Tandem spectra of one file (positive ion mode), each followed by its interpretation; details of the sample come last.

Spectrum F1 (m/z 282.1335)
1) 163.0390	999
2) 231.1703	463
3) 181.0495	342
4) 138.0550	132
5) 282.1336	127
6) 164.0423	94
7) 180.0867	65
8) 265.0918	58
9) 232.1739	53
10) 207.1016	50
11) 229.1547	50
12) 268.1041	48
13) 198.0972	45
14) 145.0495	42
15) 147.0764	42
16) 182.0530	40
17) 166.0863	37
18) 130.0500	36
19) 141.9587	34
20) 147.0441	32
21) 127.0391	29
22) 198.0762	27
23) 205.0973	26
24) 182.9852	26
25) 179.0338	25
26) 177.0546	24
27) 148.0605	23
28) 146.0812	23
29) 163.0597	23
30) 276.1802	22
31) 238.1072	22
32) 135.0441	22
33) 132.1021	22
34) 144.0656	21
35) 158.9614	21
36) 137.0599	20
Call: Ion formula probably C14H20NO5+. Confidence 0.64.
Peak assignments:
- 138.0550 = C7H8NO2+
- 145.0495 = C6H9O4+
- 163.0390 = C9H7O3+
- 180.0867 = C6H14NO5+
- 181.0495 = C9H9O4+
- 207.1016 = C12H15O3+
- 282.1336 = precursor

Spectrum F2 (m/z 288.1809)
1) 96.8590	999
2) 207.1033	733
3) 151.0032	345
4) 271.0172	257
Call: Ion formula probably C14H26NO5+. This scan alone may not settle the call. Much of the strong signal is not assigned to this ion.

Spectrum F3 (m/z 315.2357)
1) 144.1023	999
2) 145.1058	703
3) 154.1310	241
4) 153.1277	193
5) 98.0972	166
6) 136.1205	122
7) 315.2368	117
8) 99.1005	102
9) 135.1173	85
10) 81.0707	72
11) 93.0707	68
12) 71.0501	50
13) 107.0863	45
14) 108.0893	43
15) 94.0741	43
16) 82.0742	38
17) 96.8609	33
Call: Composition C17H32NO4+; not identified further. Class: Carboxylic acids and derivatives. The selected precursor is its M+1 isotope peak. Confidence 0.94.

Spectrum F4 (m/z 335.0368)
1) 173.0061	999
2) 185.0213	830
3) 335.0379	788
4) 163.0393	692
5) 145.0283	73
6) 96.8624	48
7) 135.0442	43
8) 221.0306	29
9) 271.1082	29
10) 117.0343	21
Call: [M+Na]+ of C13H12O9, probably caftaric acid, O=C(C=Cc1ccc(O)c(O)c1)OC(C(=O)O)C(O)C(=O)O. Class: Cinnamic acids and derivatives. Confidence 0.75.
Peak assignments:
- 135.0442 = C8H7O2+ (*C=Cc1ccc(O)c(O)c1)
- 145.0283 = C9H5O2+
- 163.0393 = C9H7O3+ caffeoyl acylium
- 173.0061 = C4H6NaO6+
- 185.0213 = C9H6NaO3+
- 335.0379 = precursor
Structure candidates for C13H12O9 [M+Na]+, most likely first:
- caftaric acid, O=C(C=Cc1ccc(O)c(O)c1)OC(C(=O)O)C(O)C(=O)O 75%
- something else 25%

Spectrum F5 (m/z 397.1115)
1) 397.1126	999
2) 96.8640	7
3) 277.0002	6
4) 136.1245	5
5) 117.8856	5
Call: Composition C16H22NaO10+; not identified further. Another ion of the same compound would help confirm this.

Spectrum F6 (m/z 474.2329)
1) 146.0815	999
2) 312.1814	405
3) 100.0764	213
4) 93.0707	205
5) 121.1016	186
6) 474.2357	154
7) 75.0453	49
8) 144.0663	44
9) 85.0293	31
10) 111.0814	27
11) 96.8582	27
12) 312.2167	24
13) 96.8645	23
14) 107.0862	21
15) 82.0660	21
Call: Ranked ion formulas (unconfirmed): C22H36NO10+, score 0.72. If C22H36NO10+: peaks explained: 312.1814 C16H26NO5+, 121.1016 C9H13+, 93.0707 C7H9+, 75.0453 C3H7O2+. Losses from the precursor: C6H10O5 to 312.1814.

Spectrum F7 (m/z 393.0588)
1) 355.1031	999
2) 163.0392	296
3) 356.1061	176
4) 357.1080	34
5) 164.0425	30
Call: Composition C16H18KO9+; not identified further. Another ion of the same compound would help confirm this. Much of the strong signal is not assigned to this ion.

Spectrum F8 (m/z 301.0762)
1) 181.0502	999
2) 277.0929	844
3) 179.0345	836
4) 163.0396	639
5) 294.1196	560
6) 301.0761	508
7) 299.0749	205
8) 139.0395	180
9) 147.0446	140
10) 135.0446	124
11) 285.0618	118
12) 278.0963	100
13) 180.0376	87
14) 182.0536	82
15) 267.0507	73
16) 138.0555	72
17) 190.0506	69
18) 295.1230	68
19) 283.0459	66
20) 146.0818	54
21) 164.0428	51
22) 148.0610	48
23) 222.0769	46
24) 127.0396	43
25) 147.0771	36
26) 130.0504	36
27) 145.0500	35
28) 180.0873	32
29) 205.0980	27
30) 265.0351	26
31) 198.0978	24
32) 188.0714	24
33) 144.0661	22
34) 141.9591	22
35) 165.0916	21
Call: Unassigned.

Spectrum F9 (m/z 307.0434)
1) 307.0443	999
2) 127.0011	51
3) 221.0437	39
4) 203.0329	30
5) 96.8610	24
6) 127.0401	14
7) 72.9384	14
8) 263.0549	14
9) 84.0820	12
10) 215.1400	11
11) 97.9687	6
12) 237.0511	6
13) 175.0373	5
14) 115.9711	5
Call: Losses from the precursor: CO2 to 263.0549, C3H2O3 to 221.0437. Fragments with one fitting formula: 127.0401 C6H7O3+, 84.0820 C5H10N+. Often a marker: 84.0820 (lysine or pipecolate immonium); isomers are possible.

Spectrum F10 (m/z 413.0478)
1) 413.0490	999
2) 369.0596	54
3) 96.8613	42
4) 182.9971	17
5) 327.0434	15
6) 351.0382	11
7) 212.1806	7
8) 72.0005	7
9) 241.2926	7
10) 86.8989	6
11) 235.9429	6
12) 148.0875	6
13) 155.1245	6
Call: Composition C15H18KO11+; not identified further. Another ion of the same compound would help confirm this.

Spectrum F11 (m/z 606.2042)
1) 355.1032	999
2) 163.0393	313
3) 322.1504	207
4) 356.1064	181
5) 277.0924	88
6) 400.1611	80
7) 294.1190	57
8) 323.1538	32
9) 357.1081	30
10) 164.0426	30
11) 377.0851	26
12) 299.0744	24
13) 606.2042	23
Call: Ion formula probably C25H36NO16+. This scan alone may not settle the call. Confidence 0.83.
Peak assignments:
- 163.0393 = C9H7O3+
- 277.0924 = C11H17O8+
- 294.1190 = C11H20NO8+
- 322.1504 = C13H24NO8+
- 355.1032 = C16H19O9+
- 400.1611 = C18H26NO9+
- 606.2042 = precursor

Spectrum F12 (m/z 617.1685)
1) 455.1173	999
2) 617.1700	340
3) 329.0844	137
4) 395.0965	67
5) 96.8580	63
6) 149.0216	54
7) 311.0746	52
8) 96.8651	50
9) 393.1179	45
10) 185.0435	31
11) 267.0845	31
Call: Ion formula probably C24H34NaO17+. Confidence 0.81.
Peak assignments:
- 149.0216 = C6H6NaO3+
- 311.0746 = C12H16NaO8+
- 329.0844 = C12H18NaO9+
- 393.1179 = C17H22NaO9+
- 395.0965 = C16H20NaO10+
- 455.1173 = C18H24NaO12+
- 617.1700 = precursor

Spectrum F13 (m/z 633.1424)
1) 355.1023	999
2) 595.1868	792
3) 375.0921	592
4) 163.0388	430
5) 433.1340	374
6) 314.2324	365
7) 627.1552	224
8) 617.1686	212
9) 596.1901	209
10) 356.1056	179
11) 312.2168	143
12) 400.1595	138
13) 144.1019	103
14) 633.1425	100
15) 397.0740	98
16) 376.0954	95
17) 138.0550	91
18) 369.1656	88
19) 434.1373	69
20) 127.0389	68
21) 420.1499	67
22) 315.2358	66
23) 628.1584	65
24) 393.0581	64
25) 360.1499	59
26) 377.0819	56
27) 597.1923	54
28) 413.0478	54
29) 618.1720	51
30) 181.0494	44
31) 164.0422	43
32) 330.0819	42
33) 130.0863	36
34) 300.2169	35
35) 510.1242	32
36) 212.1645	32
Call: Composition C27H30NaO16+; not identified further. This scan alone may not settle the call.

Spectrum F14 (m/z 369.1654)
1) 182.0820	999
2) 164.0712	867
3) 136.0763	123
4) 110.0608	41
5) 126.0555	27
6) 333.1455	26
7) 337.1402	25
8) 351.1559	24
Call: Ranked ion formulas (unconfirmed): C17H25N2O7+, score 0.67. Top candidate: [M+H]+ of C17H24N2O7. If C17H25N2O7+: fragment formulas: 182.0820 C9H12NO3+, 164.0712 C9H10NO2+, 136.0763 C8H10NO+, 110.0608 C6H8NO+.

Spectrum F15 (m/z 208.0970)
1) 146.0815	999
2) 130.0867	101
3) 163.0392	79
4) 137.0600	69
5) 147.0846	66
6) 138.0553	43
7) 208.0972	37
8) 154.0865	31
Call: Ion formula probably C11H14NO3+.

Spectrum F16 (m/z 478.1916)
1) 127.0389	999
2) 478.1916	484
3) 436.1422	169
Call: Likely formula C20H28O12 ([M+NH4]+, ion C20H32NO12+). This scan alone may not settle the call. Confidence 0.92.
Peak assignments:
- 127.0389 = C6H7O3+
- 478.1916 = precursor
